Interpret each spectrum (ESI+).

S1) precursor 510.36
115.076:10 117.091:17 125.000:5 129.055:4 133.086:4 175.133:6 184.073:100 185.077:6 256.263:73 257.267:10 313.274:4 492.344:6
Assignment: Low-mass fragments fit 117.091 C6H13O2+, 115.076 C6H11O2+. Retention 35.8 min.

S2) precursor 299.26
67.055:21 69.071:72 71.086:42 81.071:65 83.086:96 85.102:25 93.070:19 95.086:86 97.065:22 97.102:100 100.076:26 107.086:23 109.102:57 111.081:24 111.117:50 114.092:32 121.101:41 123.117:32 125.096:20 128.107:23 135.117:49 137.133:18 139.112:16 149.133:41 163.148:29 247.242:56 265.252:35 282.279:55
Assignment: Low-mass fragments fit 139.112 C9H15O+, 137.133 C10H17+, 125.096 C8H13O+, 123.117 C9H15+, 111.117 C8H15+, 111.081 C7H11O+, 109.102 C8H13+, 97.102 C7H13+, 97.065 C6H9O+, 95.086 C7H11+, 93.070 C7H9+, 85.102 C6H13+, 83.086 C6H11+, 81.071 C6H9+, 71.086 C5H11+, 69.071 C5H9+, 67.055 C5H7+. Retention 35.8 min.

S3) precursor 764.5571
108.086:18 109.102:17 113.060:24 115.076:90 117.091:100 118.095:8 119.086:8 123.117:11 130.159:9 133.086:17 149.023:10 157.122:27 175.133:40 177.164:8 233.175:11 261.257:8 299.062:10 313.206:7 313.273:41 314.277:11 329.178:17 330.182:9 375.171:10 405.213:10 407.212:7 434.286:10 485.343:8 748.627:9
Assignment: Low-mass fragments fit 130.159 C8H20N+, 123.117 C9H15+, 119.086 C9H11+, 117.091 C6H13O2+, 115.076 C6H11O2+, 113.060 C6H9O2+, 109.102 C8H13+. Retention 35.8 min.

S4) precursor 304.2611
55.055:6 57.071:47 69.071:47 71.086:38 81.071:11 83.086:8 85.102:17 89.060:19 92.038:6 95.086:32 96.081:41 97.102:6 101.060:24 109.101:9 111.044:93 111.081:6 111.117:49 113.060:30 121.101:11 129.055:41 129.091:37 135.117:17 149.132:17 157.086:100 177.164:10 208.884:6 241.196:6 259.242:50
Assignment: Low-mass fragments fit 129.091 C7H13O2+, 111.117 C8H15+, 111.081 C7H11O+, 109.101 C8H13+, 101.060 C5H9O2+, 97.102 C7H13+, 96.081 C6H10N+, 95.086 C7H11+, 89.060 C4H9O2+, 85.102 C6H13+, 83.086 C6H11+, 81.071 C6H9+, 71.086 C5H11+, 69.071 C5H9+, 55.055 C4H7+. Retention 35.8 min.

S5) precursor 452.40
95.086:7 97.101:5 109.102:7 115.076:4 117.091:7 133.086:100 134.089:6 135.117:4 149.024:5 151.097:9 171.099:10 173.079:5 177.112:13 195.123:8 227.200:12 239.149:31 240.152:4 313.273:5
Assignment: Low-mass fragments fit 117.091 C6H13O2+, 109.102 C8H13+, 97.101 C7H13+, 95.086 C7H11+. Retention 35.8 min.

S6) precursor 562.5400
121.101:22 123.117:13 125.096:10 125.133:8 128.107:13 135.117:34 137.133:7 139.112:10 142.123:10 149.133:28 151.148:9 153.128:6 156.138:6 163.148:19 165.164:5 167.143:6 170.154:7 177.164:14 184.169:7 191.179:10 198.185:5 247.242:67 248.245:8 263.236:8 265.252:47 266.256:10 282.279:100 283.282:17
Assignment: Low-mass fragments fit 165.164 C12H21+, 151.148 C11H19+, 149.133 C11H17+, 139.112 C9H15O+, 137.133 C10H17+, 135.117 C10H15+, 128.107 C7H14NO+, 125.133 C9H17+, 123.117 C9H15+, 121.101 C9H13+. Retention 35.9 min.

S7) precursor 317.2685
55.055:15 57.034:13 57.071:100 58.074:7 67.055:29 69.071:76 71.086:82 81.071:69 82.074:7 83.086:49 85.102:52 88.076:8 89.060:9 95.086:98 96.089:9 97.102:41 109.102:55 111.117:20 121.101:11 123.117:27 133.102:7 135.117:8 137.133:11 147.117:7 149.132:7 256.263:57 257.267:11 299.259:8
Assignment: Low-mass fragments fit 111.117 C8H15+, 109.102 C8H13+, 97.102 C7H13+, 95.086 C7H11+, 89.060 C4H9O2+, 88.076 C4H10NO+, 85.102 C6H13+, 83.086 C6H11+, 81.071 C6H9+, 71.086 C5H11+, 69.071 C5H9+, 67.055 C5H7+. Retention 35.9 min.

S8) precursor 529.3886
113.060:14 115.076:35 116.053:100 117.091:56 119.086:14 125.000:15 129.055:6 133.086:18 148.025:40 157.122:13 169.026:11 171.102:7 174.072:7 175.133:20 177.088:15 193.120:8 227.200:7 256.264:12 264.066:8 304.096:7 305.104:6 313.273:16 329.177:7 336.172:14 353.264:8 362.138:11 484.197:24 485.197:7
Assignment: Low-mass fragments fit 129.055 C6H9O3+, 119.086 C9H11+, 117.091 C6H13O2+, 115.076 C6H11O2+, 113.060 C6H9O2+. Retention 35.9 min.

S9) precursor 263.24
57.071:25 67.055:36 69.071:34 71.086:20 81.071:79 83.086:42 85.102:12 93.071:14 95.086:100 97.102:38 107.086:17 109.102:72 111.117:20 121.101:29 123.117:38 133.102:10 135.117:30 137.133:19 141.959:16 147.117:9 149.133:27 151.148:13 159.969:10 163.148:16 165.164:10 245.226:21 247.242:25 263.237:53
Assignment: Low-mass fragments fit 57.071 C4H9+. Retention 35.9 min.

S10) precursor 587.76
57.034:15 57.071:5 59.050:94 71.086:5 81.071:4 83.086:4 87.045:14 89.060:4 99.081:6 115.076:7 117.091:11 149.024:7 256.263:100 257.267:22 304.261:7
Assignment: Low-mass fragments fit 117.091 C6H13O2+, 115.076 C6H11O2+, 99.081 C6H11O+, 87.045 C4H7O2+, 59.050 C3H7O+. Retention 35.9 min.

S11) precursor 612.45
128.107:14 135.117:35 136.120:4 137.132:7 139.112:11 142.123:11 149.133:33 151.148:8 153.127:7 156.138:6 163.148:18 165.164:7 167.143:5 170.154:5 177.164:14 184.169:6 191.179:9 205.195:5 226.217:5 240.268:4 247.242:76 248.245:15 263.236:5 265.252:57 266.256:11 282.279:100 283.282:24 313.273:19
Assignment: Low-mass fragments fit 167.143 C11H19O+, 151.148 C11H19+, 149.133 C11H17+, 135.117 C10H15+. Retention 35.9 min.

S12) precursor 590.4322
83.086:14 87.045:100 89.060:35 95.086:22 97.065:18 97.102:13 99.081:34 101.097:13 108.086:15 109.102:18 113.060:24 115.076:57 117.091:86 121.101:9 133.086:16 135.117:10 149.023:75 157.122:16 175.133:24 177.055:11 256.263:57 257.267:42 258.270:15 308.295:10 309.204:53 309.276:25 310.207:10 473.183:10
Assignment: Low-mass fragments fit 135.117 C10H15+, 121.101 C9H13+, 117.091 C6H13O2+, 115.076 C6H11O2+, 113.060 C6H9O2+, 109.102 C8H13+, 101.097 C6H13O+, 99.081 C6H11O+, 97.102 C7H13+, 97.065 C6H9O+, 95.086 C7H11+, 89.060 C4H9O2+, 87.045 C4H7O2+, 83.086 C6H11+. Retention 36.0 min.

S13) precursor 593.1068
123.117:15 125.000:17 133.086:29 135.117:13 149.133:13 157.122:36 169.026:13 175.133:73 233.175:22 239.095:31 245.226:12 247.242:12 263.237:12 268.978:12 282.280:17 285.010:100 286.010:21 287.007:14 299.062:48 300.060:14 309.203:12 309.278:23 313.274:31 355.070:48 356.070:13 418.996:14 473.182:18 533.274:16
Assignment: Low-mass fragments fit 149.133 C11H17+, 135.117 C10H15+, 123.117 C9H15+. Retention 36.0 min.

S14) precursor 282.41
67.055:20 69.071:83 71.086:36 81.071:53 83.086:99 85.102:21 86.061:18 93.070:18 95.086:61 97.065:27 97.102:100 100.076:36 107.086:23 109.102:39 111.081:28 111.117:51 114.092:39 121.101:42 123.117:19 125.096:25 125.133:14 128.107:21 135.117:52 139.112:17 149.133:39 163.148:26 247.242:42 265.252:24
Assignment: Low-mass fragments fit 81.071 C6H9+, 71.086 C5H11+, 69.071 C5H9+, 67.055 C5H7+. Retention 36.0 min.

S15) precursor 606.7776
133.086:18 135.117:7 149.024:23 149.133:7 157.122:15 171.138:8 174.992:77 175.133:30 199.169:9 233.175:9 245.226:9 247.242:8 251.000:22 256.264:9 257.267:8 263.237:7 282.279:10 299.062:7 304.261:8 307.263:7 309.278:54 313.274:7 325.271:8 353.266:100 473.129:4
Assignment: Low-mass fragments fit 149.133 C11H17+, 135.117 C10H15+. Retention 36.0 min.

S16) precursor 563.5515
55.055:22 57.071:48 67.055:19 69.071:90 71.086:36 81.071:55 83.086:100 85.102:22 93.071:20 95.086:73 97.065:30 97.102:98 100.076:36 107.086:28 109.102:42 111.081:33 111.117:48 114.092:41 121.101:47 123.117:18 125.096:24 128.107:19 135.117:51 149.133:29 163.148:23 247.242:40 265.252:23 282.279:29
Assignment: Low-mass fragments fit 163.148 C12H19+, 149.133 C11H17+, 135.117 C10H15+, 128.107 C7H14NO+, 125.096 C8H13O+, 123.117 C9H15+, 121.101 C9H13+, 114.092 C6H12NO+, 111.117 C8H15+, 111.081 C7H11O+, 109.102 C8H13+, 107.086 C8H11+, 100.076 C5H10NO+, 97.102 C7H13+, 97.065 C6H9O+, 95.086 C7H11+, 93.071 C7H9+, 85.102 C6H13+, 83.086 C6H11+, 81.071 C6H9+, 71.086 C5H11+, 69.071 C5H9+, 67.055 C5H7+. Retention 36.0 min.

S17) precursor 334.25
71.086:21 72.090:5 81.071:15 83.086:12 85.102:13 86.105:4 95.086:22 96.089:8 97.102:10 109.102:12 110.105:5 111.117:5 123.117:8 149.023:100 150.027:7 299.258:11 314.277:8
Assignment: Low-mass fragments fit 123.117 C9H15+, 109.102 C8H13+, 97.102 C7H13+, 95.086 C7H11+, 85.102 C6H13+, 83.086 C6H11+, 81.071 C6H9+, 71.086 C5H11+. Retention 36.0 min.

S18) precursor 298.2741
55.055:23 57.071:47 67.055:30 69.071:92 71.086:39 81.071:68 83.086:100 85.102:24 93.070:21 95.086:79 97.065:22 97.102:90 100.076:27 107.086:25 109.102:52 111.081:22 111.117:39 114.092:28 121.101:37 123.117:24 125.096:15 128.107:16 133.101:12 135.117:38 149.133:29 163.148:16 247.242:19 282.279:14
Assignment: Low-mass fragments fit 128.107 C7H14NO+, 125.096 C8H13O+, 123.117 C9H15+, 114.092 C6H12NO+, 111.117 C8H15+, 111.081 C7H11O+, 109.102 C8H13+, 100.076 C5H10NO+, 97.102 C7H13+, 97.065 C6H9O+, 95.086 C7H11+, 93.070 C7H9+, 85.102 C6H13+, 83.086 C6H11+, 81.071 C6H9+, 71.086 C5H11+, 69.071 C5H9+, 67.055 C5H7+. Retention 36.1 min.

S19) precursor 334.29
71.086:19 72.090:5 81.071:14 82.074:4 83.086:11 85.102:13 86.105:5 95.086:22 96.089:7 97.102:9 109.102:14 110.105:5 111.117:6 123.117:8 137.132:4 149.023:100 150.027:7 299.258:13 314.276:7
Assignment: Low-mass fragments fit 123.117 C9H15+, 111.117 C8H15+, 109.102 C8H13+, 97.102 C7H13+, 95.086 C7H11+, 85.102 C6H13+, 83.086 C6H11+, 81.071 C6H9+, 71.086 C5H11+. Retention 36.1 min.

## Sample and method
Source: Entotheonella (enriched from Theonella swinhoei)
Mass spectrometer: Q Exactive
Preparation in this study: Whole sponge extracts and extracts of Entotheonella-enriched cell fractions from differential centrifugation; UPLC-MS/MS or nanoLC-MS/MS on a Q Exactive.
Dataset: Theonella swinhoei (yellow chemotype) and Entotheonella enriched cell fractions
